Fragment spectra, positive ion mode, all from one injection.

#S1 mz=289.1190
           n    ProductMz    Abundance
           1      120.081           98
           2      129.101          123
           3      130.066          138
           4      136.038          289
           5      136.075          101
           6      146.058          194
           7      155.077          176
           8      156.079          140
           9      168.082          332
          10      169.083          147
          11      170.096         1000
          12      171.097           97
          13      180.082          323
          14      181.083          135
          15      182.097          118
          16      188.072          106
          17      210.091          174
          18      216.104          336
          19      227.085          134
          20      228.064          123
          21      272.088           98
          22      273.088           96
Likely formula C15H16N2O4 ([M+H]+, ion C15H17N2O4+). (p = 0.82). RT 3.0 min.
Peaks: 120.081 C8H10N+; 130.066 C9H8N+; 136.038 C7H6NO2+; 136.075 C8H10NO+; 156.079 C11H10N+; 170.096 C12H12N+; 180.082 C13H10N+; 182.097 C13H12N+; 210.091 C14H12NO+ (loss of CH5NO3); 228.064 C13H10NO3+ (loss of C2H7NO); 273.088 C14H13N2O4+ (loss of CH4)
Ranked candidates for C15H16N2O4 [M+H]+: O=C(O)CCC1NC(C(=O)O)Cc2c1[nH]c1ccccc21 (0.21); none of these (0.79)

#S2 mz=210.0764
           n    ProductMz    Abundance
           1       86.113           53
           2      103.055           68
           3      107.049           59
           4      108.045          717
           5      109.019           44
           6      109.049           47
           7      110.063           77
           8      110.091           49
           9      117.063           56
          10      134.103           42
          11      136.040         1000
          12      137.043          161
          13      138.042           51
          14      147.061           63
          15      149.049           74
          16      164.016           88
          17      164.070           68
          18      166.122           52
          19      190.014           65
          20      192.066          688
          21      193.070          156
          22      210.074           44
[M+H]+ of C10H11NO4, probably 2-hydroxy-5-(propanoylamino)benzoic acid, CCC(=O)Nc1ccc(O)c(C(=O)O)c1. (p = 0.76). RT 3.0 min.
Peaks: 103.055 C8H7+; 107.049 C7H7O+; 108.045 C6H6NO+; 136.040 C7H6NO2+ (loss of C3H6O2); 164.070 C9H10NO2+ (loss of CH2O2); 192.066 C10H10NO3+ (loss of H2O); 210.074 C10H12NO4+ precursor
Ranked candidates for C10H11NO4 [M+H]+: 2-hydroxy-5-(propanoylamino)benzoic acid, CCC(=O)Nc1ccc(O)c(C(=O)O)c1 (0.76); none of these (0.24)

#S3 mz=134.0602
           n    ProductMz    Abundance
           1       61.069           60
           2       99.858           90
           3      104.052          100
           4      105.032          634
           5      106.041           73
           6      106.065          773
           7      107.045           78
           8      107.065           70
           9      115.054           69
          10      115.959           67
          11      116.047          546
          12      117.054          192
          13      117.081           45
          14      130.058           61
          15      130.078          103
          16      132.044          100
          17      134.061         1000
Composition C8H8NO+; not identified further. This scan alone may not settle the call. RT 3.0 min.

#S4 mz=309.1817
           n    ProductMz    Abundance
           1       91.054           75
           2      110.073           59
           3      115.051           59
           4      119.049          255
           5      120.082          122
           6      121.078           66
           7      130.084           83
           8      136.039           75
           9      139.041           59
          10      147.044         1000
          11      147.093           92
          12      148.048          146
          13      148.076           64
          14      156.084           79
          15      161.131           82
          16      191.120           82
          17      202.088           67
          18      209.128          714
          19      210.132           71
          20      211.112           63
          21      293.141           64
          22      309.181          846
Ion formula probably C16H25N2O4+. This scan alone may not settle the call. (p = 0.75). RT 3.0 min.
Peaks: 91.054 C7H7+; 115.051 C4H7N2O2+; 119.049 C8H7O+; 136.039 C7H6NO2+; 147.044 C9H7O2+; 148.076 C9H10NO+; 209.128 C11H17N2O2+; 211.112 C15H15O+ (loss of CH10N2O3); 309.181 C16H25N2O4+ precursor

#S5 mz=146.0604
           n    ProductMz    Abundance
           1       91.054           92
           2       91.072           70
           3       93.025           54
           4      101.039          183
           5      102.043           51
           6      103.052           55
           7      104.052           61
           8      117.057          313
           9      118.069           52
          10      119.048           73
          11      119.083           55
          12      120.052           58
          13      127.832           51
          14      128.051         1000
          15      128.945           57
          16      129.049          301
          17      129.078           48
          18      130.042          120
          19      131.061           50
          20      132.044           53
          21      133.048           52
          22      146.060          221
Composition C9H8NO+; not identified further. This scan alone may not settle the call. RT 3.0 min.

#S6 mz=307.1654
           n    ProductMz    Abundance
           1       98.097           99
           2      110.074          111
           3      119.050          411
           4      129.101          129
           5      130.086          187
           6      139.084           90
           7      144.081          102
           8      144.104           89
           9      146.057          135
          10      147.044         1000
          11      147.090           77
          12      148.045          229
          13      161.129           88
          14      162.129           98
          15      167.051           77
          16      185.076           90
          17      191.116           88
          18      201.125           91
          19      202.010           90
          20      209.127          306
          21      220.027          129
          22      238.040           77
Ion formula probably C16H23N2O4+. (p = 0.61). RT 3.1 min.
Peaks: 98.097 C6H12N+; 119.050 C8H7O+; 129.101 C6H13N2O+; 130.086 C6H12NO2+; 144.081 C10H10N+; 147.044 C9H7O2+; 147.090 C9H11N2+; 161.129 C7H17N2O2+; 191.116 C11H15N2O+; 209.127 C11H17N2O2+ (loss of C5H6O2)

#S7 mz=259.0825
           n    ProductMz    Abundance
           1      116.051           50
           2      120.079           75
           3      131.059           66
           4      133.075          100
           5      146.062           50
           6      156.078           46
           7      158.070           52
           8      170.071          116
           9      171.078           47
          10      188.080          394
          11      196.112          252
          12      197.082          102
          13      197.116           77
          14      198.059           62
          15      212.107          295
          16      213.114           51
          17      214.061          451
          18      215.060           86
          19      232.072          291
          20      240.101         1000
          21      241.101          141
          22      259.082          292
Ion formula probably C12H11N4O3+. RT 3.1 min.

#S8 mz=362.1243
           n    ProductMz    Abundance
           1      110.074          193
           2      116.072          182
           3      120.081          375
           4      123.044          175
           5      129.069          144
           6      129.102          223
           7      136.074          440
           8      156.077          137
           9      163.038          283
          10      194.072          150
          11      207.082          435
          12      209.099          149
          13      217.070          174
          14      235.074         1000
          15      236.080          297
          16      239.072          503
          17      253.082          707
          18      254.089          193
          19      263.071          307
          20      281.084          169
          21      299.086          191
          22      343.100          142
Ion formula probably C18H20NO7+. RT 3.1 min.

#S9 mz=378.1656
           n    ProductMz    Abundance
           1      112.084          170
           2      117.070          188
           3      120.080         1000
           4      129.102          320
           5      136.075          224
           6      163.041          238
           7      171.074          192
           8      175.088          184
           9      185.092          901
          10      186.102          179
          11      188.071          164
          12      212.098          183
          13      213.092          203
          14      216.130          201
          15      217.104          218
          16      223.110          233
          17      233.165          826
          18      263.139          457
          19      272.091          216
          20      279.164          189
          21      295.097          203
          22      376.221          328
Ion formula probably C18H24N3O6+. (p = 0.71). RT 3.1 min.
Peaks: 117.070 C9H9+; 120.080 C8H10N+; 129.102 C6H13N2O+; 136.075 C8H10NO+; 185.092 C8H13N2O3+; 186.102 C11H12N3+; 188.071 C11H10NO2+; 213.092 C14H13O2+; 223.110 C16H15O+; 233.165 C14H21N2O+; 263.139 C14H19N2O3+; 272.091 C15H14NO4+

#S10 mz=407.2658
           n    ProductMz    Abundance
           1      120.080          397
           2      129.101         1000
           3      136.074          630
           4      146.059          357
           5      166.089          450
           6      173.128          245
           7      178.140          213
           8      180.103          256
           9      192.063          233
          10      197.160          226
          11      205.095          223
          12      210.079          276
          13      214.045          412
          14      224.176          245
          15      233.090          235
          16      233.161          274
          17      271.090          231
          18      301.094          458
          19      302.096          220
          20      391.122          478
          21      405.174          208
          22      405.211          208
Likely formula C21H34N4O4 ([M+H]+, ion C21H35N4O4+). This scan alone may not settle the call. (p = 0.77). RT 3.1 min.
Peaks: 120.080 C8H10N+; 129.101 C6H13N2O+; 173.128 C8H17N2O2+; 180.103 C10H14NO2+; 205.095 C11H13N2O2+; 224.176 C12H22N3O+; 233.161 C9H21N4O3+
Ranked candidates for C21H34N4O4 [M+H]+: Lys-Phe-Leu, CC(C)CC(NC(=O)C(Cc1ccccc1)NC(=O)C(N)CCCCN)C(=O)O (0.15); Lys-Phe-Ile, CCC(C)C(NC(=O)C(Cc1ccccc1)NC(=O)C(N)CCCCN)C(=O)O (0.06); none of these (0.79)

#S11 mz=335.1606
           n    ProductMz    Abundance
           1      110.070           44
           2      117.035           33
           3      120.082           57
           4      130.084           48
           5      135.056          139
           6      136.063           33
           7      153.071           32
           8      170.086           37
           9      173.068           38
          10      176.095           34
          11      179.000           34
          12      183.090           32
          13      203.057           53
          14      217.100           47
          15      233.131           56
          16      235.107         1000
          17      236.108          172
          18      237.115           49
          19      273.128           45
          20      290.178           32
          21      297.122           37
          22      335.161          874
Ion formula probably C17H23N2O5+. (p = 0.57). RT 3.1 min.
Peaks: 135.056 C7H7N2O+; 235.107 C12H15N2O3+; 335.161 C17H23N2O5+ precursor

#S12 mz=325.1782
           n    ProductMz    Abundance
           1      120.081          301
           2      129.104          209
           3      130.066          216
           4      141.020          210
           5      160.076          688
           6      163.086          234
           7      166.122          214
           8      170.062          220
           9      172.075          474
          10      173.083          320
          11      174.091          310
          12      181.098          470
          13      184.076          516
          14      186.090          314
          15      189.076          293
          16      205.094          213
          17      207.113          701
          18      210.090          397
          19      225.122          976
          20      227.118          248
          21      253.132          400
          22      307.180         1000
Low-mass fragments fit 130.066 C9H8N+, 120.081 C8H10N+. No confident formula. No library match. RT 3.2 min.

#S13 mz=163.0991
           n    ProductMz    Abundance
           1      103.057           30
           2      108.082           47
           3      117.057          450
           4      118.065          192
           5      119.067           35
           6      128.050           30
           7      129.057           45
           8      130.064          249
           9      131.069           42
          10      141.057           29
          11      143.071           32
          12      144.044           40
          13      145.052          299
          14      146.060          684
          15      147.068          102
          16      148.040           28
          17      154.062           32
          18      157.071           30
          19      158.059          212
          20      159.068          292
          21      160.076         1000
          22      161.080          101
Losses from the precursor: C2H6O to 117.057. Low-mass fragments fit 118.065 C8H8N+. No confident formula. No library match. RT 3.2 min.

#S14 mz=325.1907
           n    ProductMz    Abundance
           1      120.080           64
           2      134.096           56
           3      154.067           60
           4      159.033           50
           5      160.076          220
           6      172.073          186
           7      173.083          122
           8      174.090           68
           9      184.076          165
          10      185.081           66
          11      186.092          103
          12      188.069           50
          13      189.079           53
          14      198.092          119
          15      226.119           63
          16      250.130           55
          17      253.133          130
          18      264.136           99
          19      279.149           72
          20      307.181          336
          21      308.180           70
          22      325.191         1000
Losses from the precursor: H2O to 307.181, C2H6O to 279.149. Low-mass fragments fit 134.096 C9H12N+, 120.080 C8H10N+. No confident formula. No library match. RT 3.2 min.

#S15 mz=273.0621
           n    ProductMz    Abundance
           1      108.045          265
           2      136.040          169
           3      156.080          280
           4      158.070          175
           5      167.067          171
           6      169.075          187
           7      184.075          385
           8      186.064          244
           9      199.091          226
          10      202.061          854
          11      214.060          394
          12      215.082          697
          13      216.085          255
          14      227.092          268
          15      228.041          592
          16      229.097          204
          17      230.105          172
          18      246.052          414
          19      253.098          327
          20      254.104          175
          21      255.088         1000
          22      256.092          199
Losses from the precursor: HCN to 246.052, CH3NO to 228.041. Low-mass fragments fit 108.045 C6H6NO+. No confident formula. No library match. RT 3.2 min.

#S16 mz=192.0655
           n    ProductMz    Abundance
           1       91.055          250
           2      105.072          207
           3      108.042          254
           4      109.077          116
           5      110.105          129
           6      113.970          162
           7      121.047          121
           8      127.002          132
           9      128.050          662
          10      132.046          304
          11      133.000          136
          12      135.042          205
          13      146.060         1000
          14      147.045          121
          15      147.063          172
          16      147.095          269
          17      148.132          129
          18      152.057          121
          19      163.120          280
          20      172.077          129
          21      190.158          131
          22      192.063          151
Likely formula C10H9NO3 ([M+H]+, ion C10H10NO3+). Much of the strong signal is not assigned to this ion. RT 3.2 min.

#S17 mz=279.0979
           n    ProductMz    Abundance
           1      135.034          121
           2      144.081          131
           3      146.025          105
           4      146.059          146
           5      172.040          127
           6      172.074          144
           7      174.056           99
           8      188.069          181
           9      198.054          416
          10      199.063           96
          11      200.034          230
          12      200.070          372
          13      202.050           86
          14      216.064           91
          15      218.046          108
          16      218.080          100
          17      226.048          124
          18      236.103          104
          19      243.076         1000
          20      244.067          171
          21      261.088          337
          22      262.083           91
Likely metal adduct ion. (p = 0.65). RT 3.3 min.

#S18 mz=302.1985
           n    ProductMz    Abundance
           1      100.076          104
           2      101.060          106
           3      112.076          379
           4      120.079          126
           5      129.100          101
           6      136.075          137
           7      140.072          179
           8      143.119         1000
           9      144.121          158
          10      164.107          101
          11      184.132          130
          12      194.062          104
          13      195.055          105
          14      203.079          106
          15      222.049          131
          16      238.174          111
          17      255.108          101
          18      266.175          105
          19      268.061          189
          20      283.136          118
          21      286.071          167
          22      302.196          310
Losses from the precursor: 2 H2O to 266.175. Low-mass fragments fit 143.119 C7H15N2O+, 112.076 C6H10NO+. No confident formula. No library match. RT 3.4 min.

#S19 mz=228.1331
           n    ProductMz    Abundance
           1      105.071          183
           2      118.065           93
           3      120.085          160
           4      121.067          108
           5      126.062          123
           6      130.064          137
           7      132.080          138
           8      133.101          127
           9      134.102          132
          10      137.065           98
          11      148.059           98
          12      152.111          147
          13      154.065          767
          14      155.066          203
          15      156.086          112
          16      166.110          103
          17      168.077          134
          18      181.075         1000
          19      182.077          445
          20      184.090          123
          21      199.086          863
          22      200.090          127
No confident formula. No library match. RT 3.4 min.

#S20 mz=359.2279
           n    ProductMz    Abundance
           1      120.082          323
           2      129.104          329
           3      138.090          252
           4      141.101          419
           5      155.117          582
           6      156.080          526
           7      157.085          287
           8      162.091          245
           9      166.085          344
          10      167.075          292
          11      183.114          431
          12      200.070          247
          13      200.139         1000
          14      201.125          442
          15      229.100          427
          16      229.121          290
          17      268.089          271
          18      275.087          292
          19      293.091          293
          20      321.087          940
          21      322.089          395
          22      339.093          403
Tentatively Asn-Ile-Leu, CCC(C)C(NC(=O)C(N)CC(N)=O)C(=O)NC(CC(C)C)C(=O)O or a related isomer (C16H30N4O5, [M+H]+). This scan alone may not settle the call. (p = 0.51). RT 3.4 min.
Peaks: 120.082 C8H10N+; 138.090 C8H12NO+; 141.101 C7H13N2O+; 155.117 C8H15N2O+; 156.080 C11H10N+; 157.085 C8H13O3+; 162.091 C10H12NO+; 166.085 C9H12NO2+; 183.114 C9H15N2O2+; 200.139 C9H18N3O2+

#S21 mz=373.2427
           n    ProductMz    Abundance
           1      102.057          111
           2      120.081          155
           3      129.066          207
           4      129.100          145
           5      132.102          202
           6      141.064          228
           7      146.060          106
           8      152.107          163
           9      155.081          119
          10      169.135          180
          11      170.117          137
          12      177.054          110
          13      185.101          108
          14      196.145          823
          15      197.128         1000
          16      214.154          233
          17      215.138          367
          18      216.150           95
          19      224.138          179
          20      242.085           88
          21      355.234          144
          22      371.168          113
Likely formula C17H32N4O5 ([M+H]+, ion C17H33N4O5+). (p = 0.83). RT 3.4 min.
Peaks: 120.081 C8H10N+; 129.066 C5H9N2O2+; 132.102 C6H14NO2+; 141.064 C6H9N2O2+; 146.060 C9H8NO+; 152.107 C9H14NO+; 155.081 C7H11N2O2+; 170.117 C9H16NO2+; 177.054 C10H9O3+; 196.145 C10H18N3O+; 197.128 C10H17N2O2+; 214.154 C10H20N3O2+; 215.138 C10H19N2O3+; 224.138 C11H18N3O2+; 355.234 C17H31N4O4+ (loss of H2O)

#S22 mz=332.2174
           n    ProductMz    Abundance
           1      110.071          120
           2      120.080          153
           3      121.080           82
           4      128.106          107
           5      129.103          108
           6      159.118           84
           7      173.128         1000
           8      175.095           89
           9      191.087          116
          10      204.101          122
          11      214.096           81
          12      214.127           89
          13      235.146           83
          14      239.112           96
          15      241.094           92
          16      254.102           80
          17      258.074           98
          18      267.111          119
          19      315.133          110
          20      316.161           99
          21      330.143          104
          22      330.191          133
Ion formula probably C15H30N3O5+. (p = 0.59). RT 3.4 min.
Peaks: 110.071 C5H8N3+; 120.080 C8H10N+; 128.106 C7H14NO+; 173.128 C8H17N2O2+; 204.101 C12H14NO2+
Ranked candidates for C15H29N3O5 [M+H]+: Thr-Val-Leu, CC(C)CC(NC(=O)C(NC(=O)C(N)C(C)O)C(C)C)C(=O)O (0.11); Ser-Leu-Leu, CC(C)CC(NC(=O)C(CC(C)C)NC(=O)C(N)CO)C(=O)O (0.07); Ser-Ile-Leu, CCC(C)C(NC(=O)C(N)CO)C(=O)NC(CC(C)C)C(=O)O (0.05); Ser-Ile-Ile, CCC(C)C(NC(=O)C(NC(=O)C(N)CO)C(C)CC)C(=O)O (0.05); none of these (0.72)

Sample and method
Organisms in the study include: Homo sapiens, Rattus norvegicus
MS platform: maXis
Preparation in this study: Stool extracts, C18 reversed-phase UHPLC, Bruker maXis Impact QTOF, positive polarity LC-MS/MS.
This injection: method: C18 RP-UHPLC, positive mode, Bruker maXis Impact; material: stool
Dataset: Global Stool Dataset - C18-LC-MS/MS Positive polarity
